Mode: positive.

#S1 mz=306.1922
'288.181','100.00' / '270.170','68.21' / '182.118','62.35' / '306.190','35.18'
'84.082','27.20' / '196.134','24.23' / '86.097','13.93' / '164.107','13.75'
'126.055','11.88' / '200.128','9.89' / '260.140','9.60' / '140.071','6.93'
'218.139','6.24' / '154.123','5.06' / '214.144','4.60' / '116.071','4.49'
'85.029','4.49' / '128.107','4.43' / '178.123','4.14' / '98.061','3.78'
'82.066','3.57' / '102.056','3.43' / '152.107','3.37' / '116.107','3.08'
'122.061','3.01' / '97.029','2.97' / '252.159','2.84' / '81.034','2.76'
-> Tentative composition C14H28NO6+. This ion alone may not settle the call. (p = 0.68). It comes off at 3.5 min.
Peaks:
84.082 C5H10N+
85.029 C4H5O2+
86.097 C5H12N+
116.071 C5H10NO2+
126.055 C6H8NO2+
128.107 C7H14NO+
140.071 C7H10NO2+
154.123 C9H16NO+
164.107 C10H14NO+
178.123 C11H16NO+
196.134 C11H18NO2+
200.128 C10H18NO3+
214.144 C11H20NO3+
218.139 C10H20NO4+
270.170 C14H24NO4+
288.181 C14H26NO5+
306.190 C14H28NO6+ precursor

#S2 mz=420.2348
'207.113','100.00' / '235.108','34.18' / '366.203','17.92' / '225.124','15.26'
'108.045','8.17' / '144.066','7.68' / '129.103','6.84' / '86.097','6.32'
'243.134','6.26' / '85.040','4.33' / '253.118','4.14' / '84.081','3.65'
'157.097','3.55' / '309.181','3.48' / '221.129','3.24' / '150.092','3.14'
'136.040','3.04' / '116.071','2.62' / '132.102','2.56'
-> Neutral losses: 3 H2O to 366.203. By mass alone: 144.066 C6H10NO3+, 129.103 C6H13N2O+, 108.045 C6H6NO+, 86.097 C5H12N+. Candidate ion formulas, none certain: C18H34N3O8+, score 0.11. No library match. It comes off at 3.1 min.

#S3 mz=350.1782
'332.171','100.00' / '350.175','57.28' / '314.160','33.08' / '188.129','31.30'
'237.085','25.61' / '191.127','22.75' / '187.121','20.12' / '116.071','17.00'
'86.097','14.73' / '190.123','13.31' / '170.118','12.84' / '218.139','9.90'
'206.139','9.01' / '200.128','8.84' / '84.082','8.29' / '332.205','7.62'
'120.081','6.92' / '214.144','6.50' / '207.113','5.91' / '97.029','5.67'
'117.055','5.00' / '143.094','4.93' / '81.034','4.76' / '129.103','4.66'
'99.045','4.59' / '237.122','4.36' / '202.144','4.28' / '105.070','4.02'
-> By mass alone: 120.081 C8H10N+, 117.055 C5H9O3+, 116.071 C5H10NO2+, 97.029 C5H5O2+, 86.097 C5H12N+, 84.082 C5H10N+. No confident formula. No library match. It comes off at 3.4 min.

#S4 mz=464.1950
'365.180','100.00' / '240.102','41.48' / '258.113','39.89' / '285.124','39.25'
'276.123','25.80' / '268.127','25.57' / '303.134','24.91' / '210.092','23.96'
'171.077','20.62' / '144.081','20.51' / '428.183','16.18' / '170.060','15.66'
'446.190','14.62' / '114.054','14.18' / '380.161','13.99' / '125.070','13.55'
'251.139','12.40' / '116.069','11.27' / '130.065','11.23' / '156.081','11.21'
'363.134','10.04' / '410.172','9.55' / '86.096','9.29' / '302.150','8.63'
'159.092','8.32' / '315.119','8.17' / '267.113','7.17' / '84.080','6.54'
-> By mass alone: 171.077 C7H11N2O3+, 159.092 C10H11N2+, 156.081 C11H10N+, 144.081 C10H10N+, 130.065 C9H8N+. No confident formula. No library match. It comes off at 3.5 min.

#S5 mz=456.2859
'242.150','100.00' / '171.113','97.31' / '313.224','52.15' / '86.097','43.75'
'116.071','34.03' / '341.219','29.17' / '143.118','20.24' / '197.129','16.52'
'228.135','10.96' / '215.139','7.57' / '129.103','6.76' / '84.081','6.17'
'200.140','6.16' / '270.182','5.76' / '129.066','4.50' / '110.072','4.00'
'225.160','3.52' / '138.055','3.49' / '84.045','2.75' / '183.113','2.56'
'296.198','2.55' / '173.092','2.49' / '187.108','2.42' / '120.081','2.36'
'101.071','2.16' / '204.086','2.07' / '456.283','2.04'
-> By mass alone: 143.118 C7H15N2O+, 129.103 C6H13N2O+, 116.071 C5H10NO2+, 86.097 C5H12N+, 84.081 C5H10N+. No confident formula. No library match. It comes off at 3.3 min.

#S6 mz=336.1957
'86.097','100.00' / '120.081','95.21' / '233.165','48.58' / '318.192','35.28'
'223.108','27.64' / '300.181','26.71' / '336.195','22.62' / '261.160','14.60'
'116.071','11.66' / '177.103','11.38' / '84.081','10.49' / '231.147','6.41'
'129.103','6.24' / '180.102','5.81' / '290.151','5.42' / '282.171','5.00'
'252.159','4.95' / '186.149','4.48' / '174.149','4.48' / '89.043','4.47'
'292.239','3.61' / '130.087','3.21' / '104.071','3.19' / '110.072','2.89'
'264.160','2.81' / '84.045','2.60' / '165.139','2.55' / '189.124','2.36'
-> By mass alone: 129.103 C6H13N2O+, 120.081 C8H10N+, 116.071 C5H10NO2+, 86.097 C5H12N+, 84.081 C5H10N+. Candidate ion formulas, none certain: C14H30N3O4S+, score 0.10. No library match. It comes off at 3.1 min.

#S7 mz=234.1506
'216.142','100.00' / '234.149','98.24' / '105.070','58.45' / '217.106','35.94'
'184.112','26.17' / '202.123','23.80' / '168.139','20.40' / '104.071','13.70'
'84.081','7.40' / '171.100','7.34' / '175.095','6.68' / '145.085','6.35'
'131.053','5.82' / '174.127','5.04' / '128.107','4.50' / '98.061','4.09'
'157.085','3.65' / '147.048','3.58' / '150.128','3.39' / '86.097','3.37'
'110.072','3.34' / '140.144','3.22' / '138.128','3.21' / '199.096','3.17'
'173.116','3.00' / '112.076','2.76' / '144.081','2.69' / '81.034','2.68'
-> The ion is C14H20NO2+. (p = 0.97). It comes off at 3.2 min.
Peaks:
84.081 C5H10N+
98.061 C5H8NO+
104.071 C4H10NO2+
105.070 C8H9+
128.107 C7H14NO+
168.139 C10H18NO+
174.127 C12H16N+
184.112 C13H14N+
202.123 C13H16NO+
234.149 C14H20NO2+ precursor

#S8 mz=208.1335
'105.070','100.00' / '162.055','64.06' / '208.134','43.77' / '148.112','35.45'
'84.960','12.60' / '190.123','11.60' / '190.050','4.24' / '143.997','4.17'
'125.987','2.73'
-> Tentative composition C12H18NO2+. (p = 0.74). It comes off at 3.1 min.
Peaks:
105.070 C8H9+
148.112 C10H14N+
190.123 C12H16NO+
208.134 C12H18NO2+ precursor

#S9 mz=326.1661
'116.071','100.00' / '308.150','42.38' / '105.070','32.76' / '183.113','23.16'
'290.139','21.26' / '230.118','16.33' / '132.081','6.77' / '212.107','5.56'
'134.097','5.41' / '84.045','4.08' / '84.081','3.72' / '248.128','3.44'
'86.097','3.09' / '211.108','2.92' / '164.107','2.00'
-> By mass alone: 134.097 C9H12N+, 132.081 C9H10N+, 116.071 C5H10NO2+, 105.070 C8H9+. No confident formula. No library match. It comes off at 3.2 min.

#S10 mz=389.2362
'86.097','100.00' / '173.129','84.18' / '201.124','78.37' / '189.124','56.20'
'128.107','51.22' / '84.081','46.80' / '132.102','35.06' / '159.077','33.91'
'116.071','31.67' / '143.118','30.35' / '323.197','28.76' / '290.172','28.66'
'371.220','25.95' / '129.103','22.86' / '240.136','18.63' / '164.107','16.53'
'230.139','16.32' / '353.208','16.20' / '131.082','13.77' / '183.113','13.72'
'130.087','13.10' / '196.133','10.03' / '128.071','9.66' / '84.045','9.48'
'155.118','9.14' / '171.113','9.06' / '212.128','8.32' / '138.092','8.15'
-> By mass alone: 159.077 C6H11N2O3+, 143.118 C7H15N2O+, 138.092 C8H12NO+, 132.102 C6H14NO2+, 131.082 C5H11N2O2+, 130.087 C6H12NO2+, 129.103 C6H13N2O+, 128.107 C7H14NO+, 128.071 C6H10NO2+, 116.071 C5H10NO2+, 86.097 C5H12N+, 84.081 C5H10N+, 84.045 C4H6NO+. No confident formula. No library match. It comes off at 3.1 min.

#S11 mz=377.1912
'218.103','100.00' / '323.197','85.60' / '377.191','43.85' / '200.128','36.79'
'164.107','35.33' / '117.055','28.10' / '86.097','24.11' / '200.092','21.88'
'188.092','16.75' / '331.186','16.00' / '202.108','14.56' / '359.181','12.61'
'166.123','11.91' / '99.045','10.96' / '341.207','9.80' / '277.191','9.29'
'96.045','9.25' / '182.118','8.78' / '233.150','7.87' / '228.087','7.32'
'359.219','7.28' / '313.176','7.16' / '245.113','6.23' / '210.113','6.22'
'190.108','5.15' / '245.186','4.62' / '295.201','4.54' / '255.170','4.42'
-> Ion C16H29N2O8+, likely [M+H]+ of C16H28N2O8; structure open. A better scan would help confirm this. (p = 0.83). It comes off at 3.0 min.
Peaks:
86.097 C5H12N+
96.045 C5H6NO+
99.045 C5H7O2+
117.055 C5H9O3+
164.107 C10H14NO+
166.123 C10H16NO+
182.118 C10H16NO2+
188.092 C8H14NO4+
190.108 C8H16NO4+
200.092 C9H14NO4+
200.128 C10H18NO3+
202.108 C9H16NO4+
210.113 C11H16NO3+
218.103 C9H16NO5+
228.087 C10H14NO5+
233.150 C10H21N2O4+
245.113 C10H17N2O5+
245.186 C12H25N2O3+
255.170 C13H23N2O3+
313.176 C15H25N2O5+
331.186 C15H27N2O6+
359.181 C16H27N2O7+
377.191 C16H29N2O8+ precursor

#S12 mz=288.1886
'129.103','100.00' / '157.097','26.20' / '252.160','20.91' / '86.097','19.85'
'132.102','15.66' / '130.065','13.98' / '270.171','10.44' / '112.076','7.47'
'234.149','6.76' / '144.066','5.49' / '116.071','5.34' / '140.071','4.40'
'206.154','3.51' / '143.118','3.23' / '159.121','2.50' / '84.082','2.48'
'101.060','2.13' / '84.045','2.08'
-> By mass alone: 132.102 C6H14NO2+, 86.097 C5H12N+. No confident formula. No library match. It comes off at 3.1 min.

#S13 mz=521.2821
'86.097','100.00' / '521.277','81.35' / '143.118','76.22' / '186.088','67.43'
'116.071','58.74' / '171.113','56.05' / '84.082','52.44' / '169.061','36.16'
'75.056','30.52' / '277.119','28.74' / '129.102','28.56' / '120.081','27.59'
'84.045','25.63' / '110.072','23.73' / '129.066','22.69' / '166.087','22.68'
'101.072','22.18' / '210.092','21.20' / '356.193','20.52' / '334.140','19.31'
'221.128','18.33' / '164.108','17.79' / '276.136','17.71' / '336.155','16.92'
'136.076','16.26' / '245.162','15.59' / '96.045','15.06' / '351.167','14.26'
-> By mass alone: 169.061 C7H9N2O3+, 166.087 C9H12NO2+, 164.108 C10H14NO+, 143.118 C7H15N2O+, 136.076 C8H10NO+, 129.066 C5H9N2O2+, 120.081 C8H10N+, 116.071 C5H10NO2+, 101.072 C4H9N2O+, 96.045 C5H6NO+, 86.097 C5H12N+, 84.082 C5H10N+, 84.045 C4H6NO+, 75.056 C2H7N2O+. Candidate ion formulas, none certain: C22H41N4O10+, score 0.11. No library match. It comes off at 3.4 min.

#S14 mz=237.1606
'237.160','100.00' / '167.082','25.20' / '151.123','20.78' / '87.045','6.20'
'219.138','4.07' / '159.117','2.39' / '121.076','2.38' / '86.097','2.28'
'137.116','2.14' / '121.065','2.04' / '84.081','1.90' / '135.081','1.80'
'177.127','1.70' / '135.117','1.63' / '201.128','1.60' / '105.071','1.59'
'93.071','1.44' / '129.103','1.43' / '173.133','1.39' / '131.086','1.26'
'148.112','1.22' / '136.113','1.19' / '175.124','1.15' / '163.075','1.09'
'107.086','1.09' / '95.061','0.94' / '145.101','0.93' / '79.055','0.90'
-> Tentative composition C13H21N2O2+. This spectrum alone may not be enough to confirm it. (p = 0.60). It comes off at 3.4 min.
Peaks:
84.081 C5H10N+
86.097 C5H12N+
87.045 C4H7O2+
93.071 C7H9+
105.071 C8H9+
107.086 C8H11+
121.065 C8H9O+
121.076 C7H9N2+
129.103 C6H13N2O+
131.086 C10H11+
135.081 C9H11O+
135.117 C10H15+
136.113 C9H14N+
148.112 C10H14N+
151.123 C9H15N2+
159.117 C12H15+
163.075 C10H11O2+
167.082 C8H11N2O2+
175.124 C11H15N2+
177.127 C12H17O+
237.160 C13H21N2O2+ precursor

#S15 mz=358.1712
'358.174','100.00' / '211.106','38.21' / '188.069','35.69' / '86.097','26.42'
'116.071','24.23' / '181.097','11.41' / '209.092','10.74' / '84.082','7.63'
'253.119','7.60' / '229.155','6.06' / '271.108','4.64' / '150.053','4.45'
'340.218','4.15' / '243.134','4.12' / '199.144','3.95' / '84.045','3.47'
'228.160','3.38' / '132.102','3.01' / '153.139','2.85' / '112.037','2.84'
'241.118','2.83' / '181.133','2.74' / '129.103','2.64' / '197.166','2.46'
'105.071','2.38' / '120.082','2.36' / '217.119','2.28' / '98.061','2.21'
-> By mass alone: 153.139 C9H17N2+, 132.102 C6H14NO2+, 129.103 C6H13N2O+, 120.082 C8H10N+, 116.071 C5H10NO2+, 105.071 C8H9+, 98.061 C5H8NO+, 86.097 C5H12N+, 84.082 C5H10N+, 84.045 C4H6NO+. No confident formula. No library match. It comes off at 3.5 min.

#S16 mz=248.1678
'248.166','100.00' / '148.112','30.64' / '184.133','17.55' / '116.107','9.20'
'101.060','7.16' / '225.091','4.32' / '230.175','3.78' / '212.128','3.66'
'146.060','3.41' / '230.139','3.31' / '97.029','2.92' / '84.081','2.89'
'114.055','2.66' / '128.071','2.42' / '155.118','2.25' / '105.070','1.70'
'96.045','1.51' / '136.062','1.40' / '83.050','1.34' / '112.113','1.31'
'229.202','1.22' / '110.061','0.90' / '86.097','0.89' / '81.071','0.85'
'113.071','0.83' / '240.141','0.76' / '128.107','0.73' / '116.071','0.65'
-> By mass alone: 116.107 C6H14NO+, 101.060 C5H9O2+, 84.081 C5H10N+. Candidate ion formulas, none certain: C12H26NO2S+, score 0.36. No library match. It comes off at 3.3 min.

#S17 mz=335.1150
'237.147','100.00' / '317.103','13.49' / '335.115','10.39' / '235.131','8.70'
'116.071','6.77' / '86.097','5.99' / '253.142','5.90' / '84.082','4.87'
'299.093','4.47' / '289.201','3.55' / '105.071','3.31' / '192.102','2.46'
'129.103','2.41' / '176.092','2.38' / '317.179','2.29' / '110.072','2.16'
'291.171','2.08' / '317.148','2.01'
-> By mass alone: 116.071 C5H10NO2+, 86.097 C5H12N+. No confident formula. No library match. It comes off at 3.3 min.

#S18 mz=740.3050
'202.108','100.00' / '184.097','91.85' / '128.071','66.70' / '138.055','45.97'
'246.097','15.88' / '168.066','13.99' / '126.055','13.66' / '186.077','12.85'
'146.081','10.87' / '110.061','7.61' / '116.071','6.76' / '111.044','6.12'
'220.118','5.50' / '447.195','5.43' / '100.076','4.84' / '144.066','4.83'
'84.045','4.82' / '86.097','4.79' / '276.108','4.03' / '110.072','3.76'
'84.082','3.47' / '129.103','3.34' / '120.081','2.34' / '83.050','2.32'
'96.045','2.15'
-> By mass alone: 146.081 C6H12NO3+, 138.055 C7H8NO2+, 128.071 C6H10NO2+, 126.055 C6H8NO2+, 116.071 C5H10NO2+, 111.044 C6H7O2+, 110.061 C6H8NO+. No confident formula. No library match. It comes off at 3.3 min.

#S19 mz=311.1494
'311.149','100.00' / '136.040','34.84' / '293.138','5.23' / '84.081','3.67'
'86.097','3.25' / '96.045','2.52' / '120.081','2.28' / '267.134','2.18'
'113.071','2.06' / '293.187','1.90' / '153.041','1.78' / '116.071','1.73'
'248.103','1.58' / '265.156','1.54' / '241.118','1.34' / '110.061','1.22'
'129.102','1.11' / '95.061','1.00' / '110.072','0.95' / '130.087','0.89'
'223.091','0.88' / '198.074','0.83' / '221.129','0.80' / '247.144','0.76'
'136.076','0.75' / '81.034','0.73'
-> By mass alone: 120.081 C8H10N+, 113.071 C5H9N2O+, 96.045 C5H6NO+, 86.097 C5H12N+, 84.081 C5H10N+. No confident formula. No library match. It comes off at 3.3 min.

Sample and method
Sample origin: Mus musculus
MS platform: Q Exactive
Preparation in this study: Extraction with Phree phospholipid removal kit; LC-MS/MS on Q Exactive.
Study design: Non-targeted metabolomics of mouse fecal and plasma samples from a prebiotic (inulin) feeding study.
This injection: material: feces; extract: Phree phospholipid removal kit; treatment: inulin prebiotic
Project: Plasma and Fecal Samples
